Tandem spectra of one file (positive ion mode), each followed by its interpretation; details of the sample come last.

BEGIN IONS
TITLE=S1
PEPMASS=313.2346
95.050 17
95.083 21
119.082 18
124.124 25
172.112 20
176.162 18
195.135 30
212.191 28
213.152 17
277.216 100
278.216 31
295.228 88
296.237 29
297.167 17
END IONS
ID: Ion formula C18H33O4+; adduct and structure open. This scan alone may not settle the call. Much of the strong signal is not assigned to this ion. It comes off at 4.2 min.

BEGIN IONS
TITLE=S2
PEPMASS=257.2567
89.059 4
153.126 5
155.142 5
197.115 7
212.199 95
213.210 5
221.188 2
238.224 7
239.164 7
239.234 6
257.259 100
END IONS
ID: [M+H]+ of C15H32N2O, probably N-[3-(dimethylamino)propyl]decanamide, CCCCCCCCCC(=O)NCCCN(C)C. This scan alone may not settle the call. Estimated probability 0.71. It comes off at 4.2 min.
Ranked candidates for C15H32N2O [M+H]+: N-[3-(dimethylamino)propyl]decanamide, CCCCCCCCCC(=O)NCCCN(C)C (71%); something else (29%)
Annotated peaks: 257.259 precursor; 212.199 C13H26NO+ (C2H7N lost); 155.142 C10H19O+ (piece *C(=O)CCCCCCCCC)

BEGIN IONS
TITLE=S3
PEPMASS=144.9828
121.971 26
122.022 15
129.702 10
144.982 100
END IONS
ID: Best ion formula, uncertain: C5H2N2NaS+. This scan alone may not settle the call. It comes off at 4.0 min.

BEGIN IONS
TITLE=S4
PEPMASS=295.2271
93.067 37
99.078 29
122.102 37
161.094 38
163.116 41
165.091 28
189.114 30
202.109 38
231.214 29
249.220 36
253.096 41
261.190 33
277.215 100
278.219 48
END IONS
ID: Losses from the precursor: H2O to 277.215, CH2O2 to 249.220. No confident formula. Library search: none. It comes off at 4.2 min.

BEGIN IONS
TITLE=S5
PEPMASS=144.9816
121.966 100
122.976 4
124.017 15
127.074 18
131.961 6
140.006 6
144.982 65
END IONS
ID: Best ion formula, uncertain: C5H2N2NaS+. This scan alone may not settle the call. Much of the strong signal is not assigned to this ion. It comes off at 4.1 min.

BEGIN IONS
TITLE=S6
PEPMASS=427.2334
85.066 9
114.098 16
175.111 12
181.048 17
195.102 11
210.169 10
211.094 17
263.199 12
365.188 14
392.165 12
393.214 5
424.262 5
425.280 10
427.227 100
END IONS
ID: Best ion formula, uncertain: C20H36NaO8+. It comes off at 4.1 min.
Annotated peaks: 427.227 precursor; 211.094 C9H16NaO4+; 195.102 C11H15O3+; 175.111 C12H15O+; 85.066 C5H9O+

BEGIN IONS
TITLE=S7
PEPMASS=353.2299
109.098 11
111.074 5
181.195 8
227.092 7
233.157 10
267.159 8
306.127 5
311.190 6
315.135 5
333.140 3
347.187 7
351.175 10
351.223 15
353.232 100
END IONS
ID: Best ion formula, uncertain: C20H33O5+. This scan alone may not settle the call. It comes off at 4.2 min.

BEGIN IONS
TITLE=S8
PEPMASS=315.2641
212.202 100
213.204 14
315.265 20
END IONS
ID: Tentatively 2-[3-(decanoylamino)propyl-dimethylazaniumyl]acetate, CCCCCCCCCC(=O)NCCC[N+](C)(C)CC(=O)[O-] (C17H34N2O3, [M+H]+). Estimated probability 0.54. It comes off at 4.0 min.
Ranked candidates for C17H34N2O3 [M+H]+: 2-[3-(decanoylamino)propyl-dimethylazaniumyl]acetate, CCCCCCCCCC(=O)NCCC[N+](C)(C)CC(=O)[O-] (54%); something else (46%)
Annotated peaks: 315.265 precursor; 212.202 C13H26NO+ (C4H9NO2 lost)

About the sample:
Organism or sample type: Homo sapiens
Acquired on: maXis
Preparation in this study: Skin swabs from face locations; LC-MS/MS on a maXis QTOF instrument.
This injection: material: facial skin swab; treatment: Colgate facial cleanser; time: day 14, 0 hours after use
Title: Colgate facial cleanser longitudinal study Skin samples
Keywords: Facial cleanser, skin, temporal
